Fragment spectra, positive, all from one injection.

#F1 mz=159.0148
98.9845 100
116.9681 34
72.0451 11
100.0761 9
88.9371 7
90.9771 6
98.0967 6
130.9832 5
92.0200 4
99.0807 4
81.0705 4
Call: Mass differences fit C3H6 to 116.9681. It comes off at 21.0 min.

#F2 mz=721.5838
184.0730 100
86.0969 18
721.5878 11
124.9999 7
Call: Tentative formulas, best first: C39H82N2O7P+ (score 0.45, explains 94%). Low-mass fragments fit 86.0969 C5H12N+. It comes off at 13.5 min.

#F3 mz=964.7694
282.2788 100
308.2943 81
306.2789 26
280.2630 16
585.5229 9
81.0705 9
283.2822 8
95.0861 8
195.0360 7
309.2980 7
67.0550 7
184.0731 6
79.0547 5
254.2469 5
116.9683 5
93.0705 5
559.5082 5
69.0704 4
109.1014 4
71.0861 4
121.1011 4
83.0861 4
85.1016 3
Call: Low-mass fragments fit 95.0861 C7H11+, 81.0705 C6H9+, 79.0547 C6H7+. It comes off at 16.6 min.

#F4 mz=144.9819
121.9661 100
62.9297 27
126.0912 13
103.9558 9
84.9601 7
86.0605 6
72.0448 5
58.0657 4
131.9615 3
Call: Likely inorganic or metal-containing ion. A better scan would help confirm this. (p = 0.78). It comes off at 21.7 min.

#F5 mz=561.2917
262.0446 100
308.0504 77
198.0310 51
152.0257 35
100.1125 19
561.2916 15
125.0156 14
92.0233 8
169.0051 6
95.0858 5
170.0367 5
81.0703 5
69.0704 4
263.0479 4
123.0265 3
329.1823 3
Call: Low-mass fragments fit 100.1125 C6H14N+, 95.0858 C7H11+. It comes off at 9.2 min.

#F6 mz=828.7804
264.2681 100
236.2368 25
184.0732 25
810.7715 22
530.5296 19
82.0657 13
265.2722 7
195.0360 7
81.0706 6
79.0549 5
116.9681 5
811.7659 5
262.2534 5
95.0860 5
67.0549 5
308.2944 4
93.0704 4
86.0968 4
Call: Fragment formulas: 810.7715 C54H100NO3+, 530.5296 C36H68NO+. Ion formula probably C54H102NO4+. It comes off at 17.8 min.

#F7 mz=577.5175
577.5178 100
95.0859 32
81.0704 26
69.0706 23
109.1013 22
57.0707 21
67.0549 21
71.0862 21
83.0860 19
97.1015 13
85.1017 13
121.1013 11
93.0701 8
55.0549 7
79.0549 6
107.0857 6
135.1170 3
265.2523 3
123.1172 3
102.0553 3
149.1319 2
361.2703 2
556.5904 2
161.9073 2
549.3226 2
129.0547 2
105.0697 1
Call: C37H69O4+; most likely C37H70O5 as [M+H-H2O]+. No structure assigned. A better scan would help confirm this. (p = 0.74). It comes off at 13.3 min.

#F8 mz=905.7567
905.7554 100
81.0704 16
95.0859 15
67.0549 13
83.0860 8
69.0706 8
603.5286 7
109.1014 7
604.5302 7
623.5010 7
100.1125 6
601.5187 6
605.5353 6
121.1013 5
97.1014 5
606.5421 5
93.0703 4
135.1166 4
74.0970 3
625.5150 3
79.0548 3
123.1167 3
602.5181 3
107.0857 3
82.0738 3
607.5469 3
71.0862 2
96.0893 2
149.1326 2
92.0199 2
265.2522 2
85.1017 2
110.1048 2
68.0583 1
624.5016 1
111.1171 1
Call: Fragment formulas: 95.0859 C7H11+, 81.0704 C6H9+. Ion formula probably C57H102NaO6+. It comes off at 18.6 min.

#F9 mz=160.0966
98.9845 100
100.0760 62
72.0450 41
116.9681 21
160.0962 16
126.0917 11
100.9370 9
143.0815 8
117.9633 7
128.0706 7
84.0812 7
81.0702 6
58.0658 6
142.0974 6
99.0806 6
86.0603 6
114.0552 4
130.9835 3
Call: Fragments: 128.0706 C6H10NO2+, 100.0760 C5H10NO+, 84.0812 C5H10N+, 81.0702 C6H9+, 72.0450 C3H6NO+, 58.0658 C3H8N+. C7H14NO3+; most likely C7H13NO3 as [M+H]+. No structure assigned. It comes off at 21.1 min.

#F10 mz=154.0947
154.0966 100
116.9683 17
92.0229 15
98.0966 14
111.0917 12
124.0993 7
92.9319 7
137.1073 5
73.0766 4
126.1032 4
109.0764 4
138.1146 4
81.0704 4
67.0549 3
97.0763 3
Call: Low-mass fragments fit 73.0766 C3H9N2+. It comes off at 7.0 min.

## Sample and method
Species: Homo sapiens
Instrument: Q-Exactive MS
Study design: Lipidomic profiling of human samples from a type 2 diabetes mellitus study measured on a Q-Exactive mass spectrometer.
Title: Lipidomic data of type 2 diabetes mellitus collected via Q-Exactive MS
